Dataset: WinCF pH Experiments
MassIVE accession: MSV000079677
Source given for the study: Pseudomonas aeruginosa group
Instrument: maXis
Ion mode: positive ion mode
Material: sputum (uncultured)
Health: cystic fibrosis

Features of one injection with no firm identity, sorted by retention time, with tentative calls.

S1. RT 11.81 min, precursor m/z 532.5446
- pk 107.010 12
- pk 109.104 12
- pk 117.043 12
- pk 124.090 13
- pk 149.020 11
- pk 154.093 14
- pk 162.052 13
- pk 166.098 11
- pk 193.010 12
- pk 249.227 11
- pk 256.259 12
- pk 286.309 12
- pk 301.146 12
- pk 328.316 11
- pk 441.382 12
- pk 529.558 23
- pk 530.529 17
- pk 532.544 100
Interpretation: Tentative composition C34H71NNaO+. This ion alone may not settle the call. Some main peaks are unassigned, so the spectrum may be mixed.

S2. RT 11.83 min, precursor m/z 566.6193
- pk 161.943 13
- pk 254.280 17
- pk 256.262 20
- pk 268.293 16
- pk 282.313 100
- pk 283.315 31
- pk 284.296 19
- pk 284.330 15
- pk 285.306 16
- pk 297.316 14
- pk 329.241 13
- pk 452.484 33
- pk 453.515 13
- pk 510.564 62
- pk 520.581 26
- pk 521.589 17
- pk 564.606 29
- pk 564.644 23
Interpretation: Tentative composition C38H80NO+. A better scan would help confirm this.

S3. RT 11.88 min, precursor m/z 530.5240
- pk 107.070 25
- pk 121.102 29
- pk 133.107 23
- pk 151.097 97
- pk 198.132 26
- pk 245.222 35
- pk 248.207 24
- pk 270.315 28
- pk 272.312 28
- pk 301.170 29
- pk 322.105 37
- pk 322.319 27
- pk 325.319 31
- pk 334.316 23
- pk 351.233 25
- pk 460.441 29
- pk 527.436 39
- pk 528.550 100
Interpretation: Low-mass fragments fit 121.102 C9H13+, 107.070 C4H11O3+.

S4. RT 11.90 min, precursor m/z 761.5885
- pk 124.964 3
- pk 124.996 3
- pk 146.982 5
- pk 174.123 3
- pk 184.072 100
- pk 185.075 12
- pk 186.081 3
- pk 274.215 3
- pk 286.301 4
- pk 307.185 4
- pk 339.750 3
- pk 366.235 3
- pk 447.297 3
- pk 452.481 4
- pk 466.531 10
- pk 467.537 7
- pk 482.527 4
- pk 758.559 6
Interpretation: Tentatively the lipid PC 34:1 (C42H82NO8P, [M+H]+). What was isolated is the M+1 isotope of that ion. (p = 0.60)

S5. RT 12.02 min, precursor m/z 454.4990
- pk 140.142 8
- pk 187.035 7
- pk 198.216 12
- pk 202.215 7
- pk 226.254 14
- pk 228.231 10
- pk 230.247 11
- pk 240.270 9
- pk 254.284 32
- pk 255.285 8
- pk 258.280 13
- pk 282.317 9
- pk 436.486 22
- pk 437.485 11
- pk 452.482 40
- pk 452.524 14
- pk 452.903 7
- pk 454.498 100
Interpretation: Tentative composition C30H64NO+.

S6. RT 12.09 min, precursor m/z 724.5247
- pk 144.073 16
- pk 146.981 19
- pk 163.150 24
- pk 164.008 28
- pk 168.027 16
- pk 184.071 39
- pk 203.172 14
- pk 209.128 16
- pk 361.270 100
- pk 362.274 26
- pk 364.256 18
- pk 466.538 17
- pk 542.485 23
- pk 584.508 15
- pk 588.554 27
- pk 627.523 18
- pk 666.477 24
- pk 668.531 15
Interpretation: Tentative composition C41H75NO7P+. A better scan would help confirm this.

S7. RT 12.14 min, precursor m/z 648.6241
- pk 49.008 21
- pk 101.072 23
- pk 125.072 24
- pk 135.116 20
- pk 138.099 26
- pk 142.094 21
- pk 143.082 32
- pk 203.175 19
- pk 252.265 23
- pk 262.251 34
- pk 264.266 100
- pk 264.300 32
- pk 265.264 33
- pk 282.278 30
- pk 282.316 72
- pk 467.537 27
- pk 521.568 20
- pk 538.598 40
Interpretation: Tentative composition C42H82NO3+. A better scan would help confirm this. Some main peaks are unassigned, so the spectrum may be mixed.

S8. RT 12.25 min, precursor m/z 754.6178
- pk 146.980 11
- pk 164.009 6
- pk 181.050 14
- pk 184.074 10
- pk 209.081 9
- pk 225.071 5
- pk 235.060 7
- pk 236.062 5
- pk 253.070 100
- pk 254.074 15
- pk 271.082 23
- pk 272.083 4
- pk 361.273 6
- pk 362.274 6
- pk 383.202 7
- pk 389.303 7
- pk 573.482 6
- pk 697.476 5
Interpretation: Tentative composition C44H84NO8+.
Annotated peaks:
- 146.980 = C3HNO6+•
- 181.050 = C9H9O4+
- 184.074 = C12H10NO+
- 209.081 = C11H13O4+
- 235.060 = C12H11O5+
- 253.070 = C12H13O6+
- 271.082 = C12H15O7+
- 361.273 = C23H37O3+
- 389.303 = C25H41O3+

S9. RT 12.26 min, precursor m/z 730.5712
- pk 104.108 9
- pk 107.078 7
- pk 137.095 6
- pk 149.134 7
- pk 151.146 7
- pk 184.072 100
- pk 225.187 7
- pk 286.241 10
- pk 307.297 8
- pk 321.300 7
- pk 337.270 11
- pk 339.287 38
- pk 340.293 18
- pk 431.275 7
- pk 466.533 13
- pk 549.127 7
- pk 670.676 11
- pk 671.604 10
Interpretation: Tentative composition C41H81NO7P+. A better scan would help confirm this. (p = 0.89).
Annotated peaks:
- 184.072 = C5H15NO4P+
- 339.287 = C21H39O3+
- 466.533 = C32H68N+

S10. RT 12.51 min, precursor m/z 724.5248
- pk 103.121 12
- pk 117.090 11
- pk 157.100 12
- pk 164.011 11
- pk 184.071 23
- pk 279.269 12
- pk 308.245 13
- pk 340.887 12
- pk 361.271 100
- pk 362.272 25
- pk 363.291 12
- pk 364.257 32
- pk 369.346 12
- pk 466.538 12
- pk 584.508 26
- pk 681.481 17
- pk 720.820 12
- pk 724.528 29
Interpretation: Tentative composition C41H75NO7P+.

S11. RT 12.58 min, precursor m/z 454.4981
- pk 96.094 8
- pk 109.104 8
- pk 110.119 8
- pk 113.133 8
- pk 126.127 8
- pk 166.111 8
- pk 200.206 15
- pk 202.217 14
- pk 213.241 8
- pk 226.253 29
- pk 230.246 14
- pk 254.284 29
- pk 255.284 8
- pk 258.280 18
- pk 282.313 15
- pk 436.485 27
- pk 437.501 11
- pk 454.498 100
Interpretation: Ion formula C30H64NO+; adduct and structure open.

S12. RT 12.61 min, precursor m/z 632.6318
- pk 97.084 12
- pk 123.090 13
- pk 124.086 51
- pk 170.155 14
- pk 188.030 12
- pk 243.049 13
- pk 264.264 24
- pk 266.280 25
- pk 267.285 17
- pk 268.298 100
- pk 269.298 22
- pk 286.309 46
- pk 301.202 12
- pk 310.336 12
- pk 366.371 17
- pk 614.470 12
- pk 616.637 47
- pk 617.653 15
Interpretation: Tentative composition C42H82NO2+. A better scan would help confirm this. Some main peaks are unassigned, so the spectrum may be mixed.

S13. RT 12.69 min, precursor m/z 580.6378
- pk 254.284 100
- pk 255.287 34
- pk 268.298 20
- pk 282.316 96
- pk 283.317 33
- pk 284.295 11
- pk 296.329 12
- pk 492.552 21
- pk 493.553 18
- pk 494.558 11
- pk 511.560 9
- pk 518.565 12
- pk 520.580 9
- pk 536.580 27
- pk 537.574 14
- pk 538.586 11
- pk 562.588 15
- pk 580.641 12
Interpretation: Tentative composition C39H82NO+. (p = 0.61).
Annotated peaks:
- 254.284 = C17H36N+
- 268.298 = C18H38N+
- 282.316 = C19H40N+
- 284.295 = C18H38NO+
- 296.329 = C20H42N+
- 492.552 = C34H70N+ loss of C5H12O
- 518.565 = C36H72N+ loss of C3H10O
- 520.580 = C36H74N+ loss of C3H8O
- 580.641 = C39H82NO+ precursor
Chance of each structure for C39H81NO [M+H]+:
- 0.09 N-hexadecyl-N-pentoxyoctadecan-1-amine, CCCCCCCCCCCCCCCCCCN(CCCCCCCCCCCCCCCC)OCCCCC
- 0.03 39-aminononatriacontan-1-ol, NCCCCCCCCCCCCCCCCCCCCCCCCCCCCCCCCCCCCCCCO
- 0.88 other

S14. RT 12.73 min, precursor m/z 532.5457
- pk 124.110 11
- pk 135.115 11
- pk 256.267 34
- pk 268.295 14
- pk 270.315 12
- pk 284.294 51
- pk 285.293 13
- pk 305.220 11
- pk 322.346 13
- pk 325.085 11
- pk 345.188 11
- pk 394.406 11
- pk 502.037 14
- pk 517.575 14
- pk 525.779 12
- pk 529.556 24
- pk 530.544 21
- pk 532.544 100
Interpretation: Tentative composition C36H70NO+. Some main peaks are unassigned, so the spectrum may be mixed.

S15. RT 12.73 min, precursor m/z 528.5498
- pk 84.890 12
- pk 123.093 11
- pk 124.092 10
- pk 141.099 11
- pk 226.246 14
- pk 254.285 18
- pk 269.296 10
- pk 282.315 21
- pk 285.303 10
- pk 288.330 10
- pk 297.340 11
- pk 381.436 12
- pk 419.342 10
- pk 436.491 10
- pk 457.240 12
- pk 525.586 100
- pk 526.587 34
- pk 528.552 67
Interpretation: Tentative composition C37H70N+. Some main peaks are unassigned, so the spectrum may be mixed.

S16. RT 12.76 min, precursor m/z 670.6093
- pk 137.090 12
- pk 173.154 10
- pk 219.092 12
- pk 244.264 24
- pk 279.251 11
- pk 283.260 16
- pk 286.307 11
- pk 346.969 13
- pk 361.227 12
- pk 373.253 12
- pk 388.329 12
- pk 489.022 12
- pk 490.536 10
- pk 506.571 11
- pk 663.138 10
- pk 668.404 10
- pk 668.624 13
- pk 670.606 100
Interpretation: Ion formula C42H81NNaO3+; adduct and structure open. This ion alone may not settle the call.

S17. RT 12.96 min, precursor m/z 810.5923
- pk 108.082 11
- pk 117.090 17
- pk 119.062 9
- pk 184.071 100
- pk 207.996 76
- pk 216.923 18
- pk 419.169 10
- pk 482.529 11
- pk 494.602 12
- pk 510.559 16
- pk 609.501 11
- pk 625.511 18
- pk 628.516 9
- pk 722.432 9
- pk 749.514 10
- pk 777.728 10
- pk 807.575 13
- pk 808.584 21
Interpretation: Tentative composition C44H86NNaO8P+. This ion alone may not settle the call. (p = 0.67).
Annotated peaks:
- 108.082 = C7H10N+
- 117.090 = C6H13O2+
- 482.529 = C32H68NO+
- 510.559 = C34H72NO+

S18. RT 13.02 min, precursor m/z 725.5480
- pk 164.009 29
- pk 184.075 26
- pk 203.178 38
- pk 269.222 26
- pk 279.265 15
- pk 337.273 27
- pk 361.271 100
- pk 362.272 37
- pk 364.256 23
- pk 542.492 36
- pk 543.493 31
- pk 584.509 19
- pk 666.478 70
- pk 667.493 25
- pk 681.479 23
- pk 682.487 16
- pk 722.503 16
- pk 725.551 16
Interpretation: Tentative composition C40H79NaO7P+. This ion alone may not settle the call.

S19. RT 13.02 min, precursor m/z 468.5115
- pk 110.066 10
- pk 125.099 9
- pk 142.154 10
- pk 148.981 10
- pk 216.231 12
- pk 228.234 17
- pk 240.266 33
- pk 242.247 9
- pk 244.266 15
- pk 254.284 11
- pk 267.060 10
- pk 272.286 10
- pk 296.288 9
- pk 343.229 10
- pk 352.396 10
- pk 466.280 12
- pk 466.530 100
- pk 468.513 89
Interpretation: Tentative composition C31H66NO+. A better scan would help confirm this.

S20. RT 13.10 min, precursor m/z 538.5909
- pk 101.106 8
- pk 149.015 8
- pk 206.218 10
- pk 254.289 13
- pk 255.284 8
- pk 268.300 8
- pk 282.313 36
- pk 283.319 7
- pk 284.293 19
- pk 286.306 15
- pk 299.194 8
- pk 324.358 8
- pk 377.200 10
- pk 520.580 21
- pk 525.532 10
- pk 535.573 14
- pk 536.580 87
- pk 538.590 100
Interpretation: Tentative composition C36H76NO+.

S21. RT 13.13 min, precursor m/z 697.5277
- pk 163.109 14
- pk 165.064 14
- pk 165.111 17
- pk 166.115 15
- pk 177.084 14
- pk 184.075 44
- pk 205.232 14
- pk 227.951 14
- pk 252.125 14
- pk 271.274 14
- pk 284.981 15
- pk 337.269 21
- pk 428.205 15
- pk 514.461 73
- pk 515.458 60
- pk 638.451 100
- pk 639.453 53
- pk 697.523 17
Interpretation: Tentatively the lipid SM 34:4;O2 (C39H73N2O6P, [M+H]+). (p = 0.58).
Annotated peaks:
- 163.109 = C6H15N2O3+
- 184.075 = C12H10NO+
- 271.274 = C16H35N2O+
- 514.461 = C34H60NO2+
- 638.451 = C36H65NO6P+ loss of C3H9N
- 639.453 = C35H64N2O6P+ loss of C4H10
- 697.523 = C39H74N2O6P+ precursor
